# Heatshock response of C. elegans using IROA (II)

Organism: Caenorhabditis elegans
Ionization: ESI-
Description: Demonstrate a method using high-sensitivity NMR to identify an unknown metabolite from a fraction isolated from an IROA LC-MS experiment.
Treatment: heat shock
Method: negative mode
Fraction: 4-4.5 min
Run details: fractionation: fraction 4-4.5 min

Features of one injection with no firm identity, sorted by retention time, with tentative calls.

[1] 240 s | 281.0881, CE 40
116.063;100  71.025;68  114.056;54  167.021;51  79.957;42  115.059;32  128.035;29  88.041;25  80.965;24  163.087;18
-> No annotation. The spectrum may be mixed.

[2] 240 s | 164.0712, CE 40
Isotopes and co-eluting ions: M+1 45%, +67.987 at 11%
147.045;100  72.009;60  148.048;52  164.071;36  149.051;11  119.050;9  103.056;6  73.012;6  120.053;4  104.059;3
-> Neutral losses: NH3 to 147.045.

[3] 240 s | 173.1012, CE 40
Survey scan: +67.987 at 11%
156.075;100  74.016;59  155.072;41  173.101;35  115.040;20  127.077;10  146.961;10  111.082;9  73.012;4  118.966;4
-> Neutral losses: NH3 to 156.075.

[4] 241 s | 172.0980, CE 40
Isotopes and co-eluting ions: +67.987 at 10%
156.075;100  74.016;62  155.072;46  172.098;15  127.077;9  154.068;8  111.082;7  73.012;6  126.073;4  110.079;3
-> Neutral losses: NH3 to 155.072.

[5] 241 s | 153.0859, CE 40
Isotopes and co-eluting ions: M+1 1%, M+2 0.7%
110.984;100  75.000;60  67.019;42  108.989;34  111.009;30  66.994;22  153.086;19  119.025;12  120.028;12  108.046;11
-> No confident match or formula.

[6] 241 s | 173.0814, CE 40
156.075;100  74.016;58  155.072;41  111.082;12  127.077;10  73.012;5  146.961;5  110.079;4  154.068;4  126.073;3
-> Ion formula probably C8H13O4-. Confidence 0.89. The spectrum may be mixed.
Peaks:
- m/z 155.072 C8H11O3- loss of H2O
- m/z 127.077 C7H11O2- loss of CH2O2
- m/z 111.082 C7H11O- loss of CH2O3

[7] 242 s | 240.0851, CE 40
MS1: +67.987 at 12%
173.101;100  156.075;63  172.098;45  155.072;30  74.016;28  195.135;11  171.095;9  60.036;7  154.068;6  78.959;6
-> No annotation.

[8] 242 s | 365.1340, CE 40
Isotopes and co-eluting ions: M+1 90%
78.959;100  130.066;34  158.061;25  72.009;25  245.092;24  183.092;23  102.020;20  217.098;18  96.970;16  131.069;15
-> No annotation.

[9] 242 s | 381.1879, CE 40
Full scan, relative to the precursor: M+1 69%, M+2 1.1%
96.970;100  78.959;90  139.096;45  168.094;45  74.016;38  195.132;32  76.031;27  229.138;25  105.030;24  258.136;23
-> No annotation.

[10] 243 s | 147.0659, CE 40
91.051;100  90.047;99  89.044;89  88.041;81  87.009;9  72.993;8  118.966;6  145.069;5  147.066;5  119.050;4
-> Composition C6H11O4-; not identified further. Much of the strong signal is not assigned to this ion. The spectrum may be mixed.

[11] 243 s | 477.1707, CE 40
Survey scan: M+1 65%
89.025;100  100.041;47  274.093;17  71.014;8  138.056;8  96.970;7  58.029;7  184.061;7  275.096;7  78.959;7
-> Neutral losses: C8H13NO5 to 274.093.

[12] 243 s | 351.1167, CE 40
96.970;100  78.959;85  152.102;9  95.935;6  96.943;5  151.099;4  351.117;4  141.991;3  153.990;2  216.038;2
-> Unassigned. The spectrum may be mixed.

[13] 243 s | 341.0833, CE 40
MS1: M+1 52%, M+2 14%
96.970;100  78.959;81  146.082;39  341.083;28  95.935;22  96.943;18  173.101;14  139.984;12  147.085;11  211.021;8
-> Not annotated.

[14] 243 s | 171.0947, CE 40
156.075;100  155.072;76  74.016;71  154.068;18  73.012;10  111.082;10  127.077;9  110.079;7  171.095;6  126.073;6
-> Neutral losses: NH3 to 154.068.

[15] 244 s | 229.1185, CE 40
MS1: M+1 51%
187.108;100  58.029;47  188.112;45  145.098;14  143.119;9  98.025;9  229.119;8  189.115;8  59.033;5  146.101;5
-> Neutral losses: C2H2O to 187.108.

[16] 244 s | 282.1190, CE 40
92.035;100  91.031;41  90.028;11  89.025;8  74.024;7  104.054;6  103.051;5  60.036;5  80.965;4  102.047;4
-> Unknown.

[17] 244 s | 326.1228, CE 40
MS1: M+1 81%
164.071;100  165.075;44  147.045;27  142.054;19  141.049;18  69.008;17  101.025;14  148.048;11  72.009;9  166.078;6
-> Neutral losses: C6H10O5 to 164.071.

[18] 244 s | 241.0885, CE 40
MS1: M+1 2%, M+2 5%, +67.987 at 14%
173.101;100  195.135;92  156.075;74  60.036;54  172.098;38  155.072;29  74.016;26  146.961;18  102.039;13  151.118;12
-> Unknown.

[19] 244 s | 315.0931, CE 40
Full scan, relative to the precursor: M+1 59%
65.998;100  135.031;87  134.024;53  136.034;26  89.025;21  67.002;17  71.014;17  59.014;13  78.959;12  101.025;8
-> Neutral losses: C6H12O6 to 135.031.

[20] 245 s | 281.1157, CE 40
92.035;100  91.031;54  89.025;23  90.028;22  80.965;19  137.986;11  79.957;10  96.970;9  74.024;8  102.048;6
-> Not annotated.

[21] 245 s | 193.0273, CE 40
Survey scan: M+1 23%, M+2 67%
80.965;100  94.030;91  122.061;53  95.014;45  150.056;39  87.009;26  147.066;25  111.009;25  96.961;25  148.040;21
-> Unassigned.

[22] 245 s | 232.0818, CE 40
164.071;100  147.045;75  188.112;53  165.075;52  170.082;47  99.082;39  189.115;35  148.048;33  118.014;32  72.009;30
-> Ion formula probably C9H14NO6-. The spectrum may be mixed.

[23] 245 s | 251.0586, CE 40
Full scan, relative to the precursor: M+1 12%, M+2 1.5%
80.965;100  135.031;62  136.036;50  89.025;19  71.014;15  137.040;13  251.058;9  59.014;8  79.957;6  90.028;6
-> Ion formula probably C10H9N4O4-. What was isolated is the M+2 isotope of that ion.

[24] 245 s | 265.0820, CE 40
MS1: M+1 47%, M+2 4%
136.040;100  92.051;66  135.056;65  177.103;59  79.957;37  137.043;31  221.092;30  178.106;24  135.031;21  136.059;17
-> Neutral losses: CO2 to 221.092, C5H7NO3 to 136.040.

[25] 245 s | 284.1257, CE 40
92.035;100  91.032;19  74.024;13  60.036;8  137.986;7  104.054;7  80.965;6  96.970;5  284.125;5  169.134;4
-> No annotation.

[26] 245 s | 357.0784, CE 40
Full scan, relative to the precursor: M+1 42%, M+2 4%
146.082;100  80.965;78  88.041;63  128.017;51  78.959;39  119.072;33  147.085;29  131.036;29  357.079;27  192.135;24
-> No annotation.

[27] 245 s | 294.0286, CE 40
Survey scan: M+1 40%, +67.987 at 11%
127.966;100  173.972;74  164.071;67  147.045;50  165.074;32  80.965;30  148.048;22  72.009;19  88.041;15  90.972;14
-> Unknown.

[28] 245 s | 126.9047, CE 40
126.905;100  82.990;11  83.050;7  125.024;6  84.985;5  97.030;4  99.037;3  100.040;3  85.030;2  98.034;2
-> No annotation.

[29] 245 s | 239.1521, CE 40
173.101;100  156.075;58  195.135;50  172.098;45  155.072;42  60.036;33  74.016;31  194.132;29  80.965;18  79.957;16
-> Neutral losses: CH3NO to 194.132.

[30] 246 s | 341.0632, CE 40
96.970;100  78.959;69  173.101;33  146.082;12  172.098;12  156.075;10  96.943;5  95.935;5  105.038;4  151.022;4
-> No confident match or formula. The spectrum may be mixed.

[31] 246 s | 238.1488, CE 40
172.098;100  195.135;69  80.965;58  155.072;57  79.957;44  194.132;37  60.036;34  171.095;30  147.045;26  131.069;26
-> No confident match or formula.

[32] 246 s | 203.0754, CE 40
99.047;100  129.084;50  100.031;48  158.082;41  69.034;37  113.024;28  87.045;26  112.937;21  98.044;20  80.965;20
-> Unknown.

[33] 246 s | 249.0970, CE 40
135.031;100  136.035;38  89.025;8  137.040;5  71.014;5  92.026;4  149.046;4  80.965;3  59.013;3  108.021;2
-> Unassigned. The spectrum may be mixed.

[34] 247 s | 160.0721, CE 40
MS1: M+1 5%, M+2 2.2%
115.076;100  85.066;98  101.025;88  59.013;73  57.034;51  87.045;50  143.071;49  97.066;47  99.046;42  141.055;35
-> Not annotated.
